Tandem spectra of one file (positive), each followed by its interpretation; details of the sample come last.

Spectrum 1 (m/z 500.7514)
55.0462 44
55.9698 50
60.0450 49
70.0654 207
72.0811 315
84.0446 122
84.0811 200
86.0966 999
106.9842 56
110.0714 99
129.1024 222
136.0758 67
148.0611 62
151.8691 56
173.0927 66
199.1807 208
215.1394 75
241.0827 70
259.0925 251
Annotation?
Low-mass fragments fit 136.0758 C8H10NO+, 129.1024 C6H13N2O+, 110.0714 C5H8N3+, 86.0966 C5H12N+, 84.0811 C5H10N+, 84.0446 C4H6NO+, 72.0811 C4H10N+, 70.0654 C4H8N+. Commonly read as 86.0966 (leucine or isoleucine immonium), 84.0811 (lysine or pipecolate immonium), 70.0654 (proline immonium), though other structures fit. tR 2.0 min.

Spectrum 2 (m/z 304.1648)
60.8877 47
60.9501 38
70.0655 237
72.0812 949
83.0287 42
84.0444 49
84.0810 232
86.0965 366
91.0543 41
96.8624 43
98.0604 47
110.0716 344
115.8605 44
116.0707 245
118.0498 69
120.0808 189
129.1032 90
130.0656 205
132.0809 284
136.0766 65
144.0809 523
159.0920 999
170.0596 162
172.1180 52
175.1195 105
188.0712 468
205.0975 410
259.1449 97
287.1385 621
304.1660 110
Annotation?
Likely Val-trp, CC(C)C(N)C(=O)NC(Cc1c[nH]c2ccccc12)C(=O)O or a close isomer (C16H21N3O3, [M+H]+). Likely class: Carboxylic acids and derivatives. tR 2.1 min.
Structure candidates for C16H21N3O3 [M+H]+, most likely first: Val-trp, CC(C)C(N)C(=O)NC(Cc1c[nH]c2ccccc12)C(=O)O, p=0.74; tryptophylvaline, CC(C)C(NC(=O)C(N)Cc1c[nH]c2ccccc12)C(=O)O, p=0.04; 2-(2-aminopentanoylamino)-3-(1H-indol-3-yl)propanoic acid, CCCC(N)C(=O)NC(Cc1c[nH]c2ccccc12)C(=O)O, p=0.03; other, p=0.19
Peak assignments: 304.1660: precursor; 287.1385: C16H19N2O3+ (loss of NH3); 259.1449: C15H19N2O2+ (loss of CH3NO); 205.0975: C11H13N2O2+ (loss of C5H9NO); 188.0712: C11H10NO2+; 170.0596: C11H8NO+; 159.0920: C10H11N2+; 144.0809: C10H10N+; 136.0766: C8H10NO+; 132.0809: C9H10N+; 130.0656: C9H8N+; 129.1032: C6H13N2O+; 120.0808: C8H10N+; 118.0498: C4H8NO3+; 116.0707: C5H10NO2+; 110.0716: C5H8N3+; 98.0604: C5H8NO+; 91.0543: C7H7+; 86.0965: C5H12N+; 84.0810: C5H10N+; 84.0444: C4H6NO+; 72.0812: C4H10N+; 70.0655: C4H8N+

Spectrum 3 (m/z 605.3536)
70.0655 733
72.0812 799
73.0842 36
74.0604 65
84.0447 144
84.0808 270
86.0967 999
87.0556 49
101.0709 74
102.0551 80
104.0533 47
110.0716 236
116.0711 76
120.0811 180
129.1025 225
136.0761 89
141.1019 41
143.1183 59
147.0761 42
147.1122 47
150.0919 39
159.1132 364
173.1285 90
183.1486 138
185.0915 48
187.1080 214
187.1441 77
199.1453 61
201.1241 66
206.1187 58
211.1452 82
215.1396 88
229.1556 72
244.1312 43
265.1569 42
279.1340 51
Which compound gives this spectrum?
Best ion formula, uncertain: C26H49N6O10+. A better scan would help confirm this. tR 2.7 min.
Peak assignments: 279.1340: C14H19N2O4+; 229.1556: C11H21N2O3+; 215.1396: C10H19N2O3+; 211.1452: C11H19N2O2+; 206.1187: C12H16NO2+; 201.1241: C9H17N2O3+; 199.1453: C10H19N2O2+; 187.1441: C9H19N2O2+; 187.1080: C8H15N2O3+; 185.0915: C8H13N2O3+; 183.1486: C10H19N2O+; 173.1285: C8H17N2O2+; 159.1132: C7H15N2O2+; 147.1122: C6H15N2O2+; 147.0761: C5H11N2O3+; 143.1183: C7H15N2O+; 141.1019: C7H13N2O+; 136.0761: C8H10NO+; 129.1025: C6H13N2O+; 120.0811: C8H10N+; 116.0711: C5H10NO2+; 110.0716: C5H8N3+; 102.0551: C4H8NO2+; 101.0709: C4H9N2O+; 87.0556: C3H7N2O+; 86.0967: C5H12N+; 84.0808: C5H10N+; 84.0447: C4H6NO+; 74.0604: C3H8NO+; 72.0812: C4H10N+; 70.0655: C4H8N+

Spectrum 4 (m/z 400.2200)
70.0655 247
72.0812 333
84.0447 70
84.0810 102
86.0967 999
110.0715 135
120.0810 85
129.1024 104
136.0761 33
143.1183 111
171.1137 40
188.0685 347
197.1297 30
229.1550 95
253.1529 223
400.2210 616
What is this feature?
Likely formula C20H31N3O4 ([M+Na]+, ion C20H31N3NaO4+). tR 3.0 min.
Structure candidates for C20H31N3O4 [M+Na]+, most likely first: Val-Ile-Phe, CCC(C)C(NC(=O)C(N)C(C)C)C(=O)NC(Cc1ccccc1)C(=O)O, p=0.06; Leu-Val-Phe, CC(C)CC(N)C(=O)NC(C(=O)NC(Cc1ccccc1)C(=O)O)C(C)C, p=0.04; other, p=0.90
Peak assignments: 400.2210: precursor; 253.1529: C11H22N2NaO3+; 229.1550: C11H21N2O3+; 188.0685: C9H11NNaO2+; 143.1183: C7H15N2O+; 129.1024: C6H13N2O+; 120.0810: C8H10N+; 110.0715: C5H8N3+; 86.0967: C5H12N+; 84.0810: C5H10N+; 84.0447: C4H6NO+; 72.0812: C4H10N+; 70.0655: C4H8N+

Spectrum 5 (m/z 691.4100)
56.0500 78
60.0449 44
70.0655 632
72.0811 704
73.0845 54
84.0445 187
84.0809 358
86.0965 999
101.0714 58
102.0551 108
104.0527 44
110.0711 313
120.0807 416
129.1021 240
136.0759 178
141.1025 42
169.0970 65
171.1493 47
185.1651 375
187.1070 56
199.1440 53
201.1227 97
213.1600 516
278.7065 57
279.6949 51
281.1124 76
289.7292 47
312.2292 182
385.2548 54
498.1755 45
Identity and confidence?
Low-mass fragments fit 136.0759 C8H10NO+, 120.0807 C8H10N+, 110.0711 C5H8N3+, 102.0551 C4H8NO2+, 101.0714 C4H9N2O+, 86.0965 C5H12N+, 84.0809 C5H10N+, 84.0445 C4H6NO+, 72.0811 C4H10N+, 70.0655 C4H8N+, 56.0500 C3H6N+. Commonly read as 136.0759 (tyrosine immonium), 120.0807 (phenylalanine immonium), 110.0711 (histidine immonium), though other structures fit. tR 3.5 min.

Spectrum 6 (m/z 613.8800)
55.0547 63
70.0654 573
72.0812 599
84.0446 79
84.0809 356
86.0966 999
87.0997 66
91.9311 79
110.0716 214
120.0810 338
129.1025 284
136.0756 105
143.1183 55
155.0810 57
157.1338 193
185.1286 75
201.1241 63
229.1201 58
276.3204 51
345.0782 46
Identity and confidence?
Low-mass fragments fit 157.1338 C8H17N2O+, 143.1183 C7H15N2O+, 129.1025 C6H13N2O+, 120.0810 C8H10N+, 86.0966 C5H12N+, 84.0809 C5H10N+, 84.0446 C4H6NO+, 72.0812 C4H10N+, 70.0654 C4H8N+, 55.0547 C4H7+. Commonly read as 120.0810 (phenylalanine immonium), 86.0966 (leucine or isoleucine immonium), 84.0809 (lysine or pipecolate immonium), though other structures fit. tR 3.6 min.

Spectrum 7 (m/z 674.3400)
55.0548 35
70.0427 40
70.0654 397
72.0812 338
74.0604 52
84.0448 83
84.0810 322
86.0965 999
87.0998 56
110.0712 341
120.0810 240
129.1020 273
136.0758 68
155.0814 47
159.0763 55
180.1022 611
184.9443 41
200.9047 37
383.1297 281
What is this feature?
Low-mass fragments fit 159.0763 C6H11N2O3+, 136.0758 C8H10NO+, 120.0810 C8H10N+, 110.0712 C5H8N3+, 86.0965 C5H12N+, 84.0810 C5H10N+, 84.0448 C4H6NO+, 74.0604 C3H8NO+, 72.0812 C4H10N+, 70.0654 C4H8N+. Commonly read as 120.0810 (phenylalanine immonium), 110.0712 (histidine immonium), 86.0965 (leucine or isoleucine immonium), though other structures fit. tR 3.9 min.

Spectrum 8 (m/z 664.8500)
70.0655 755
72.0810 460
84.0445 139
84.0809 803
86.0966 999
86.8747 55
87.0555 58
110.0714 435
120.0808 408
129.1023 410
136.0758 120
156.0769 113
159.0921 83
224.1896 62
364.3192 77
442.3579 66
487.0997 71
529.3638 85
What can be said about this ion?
Low-mass fragments fit 159.0921 C10H11N2+, 156.0769 C6H10N3O2+, 136.0758 C8H10NO+, 129.1023 C6H13N2O+, 120.0808 C8H10N+, 110.0714 C5H8N3+, 87.0555 C3H7N2O+, 86.0966 C5H12N+, 84.0809 C5H10N+, 84.0445 C4H6NO+, 72.0810 C4H10N+, 70.0655 C4H8N+. Commonly read as 120.0808 (phenylalanine immonium), 110.0714 (histidine immonium), 86.0966 (leucine or isoleucine immonium), though other structures fit. tR 4.1 min.

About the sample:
Species: Mus musculus
MS platform: Q Exactive
Preparation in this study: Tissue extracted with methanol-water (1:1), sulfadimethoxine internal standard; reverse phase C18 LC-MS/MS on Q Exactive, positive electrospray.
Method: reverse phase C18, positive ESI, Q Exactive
Extract: methanol-water (1:1)
Material: caecum
Project: ABX 3D Mouse Plates 1-16
Repository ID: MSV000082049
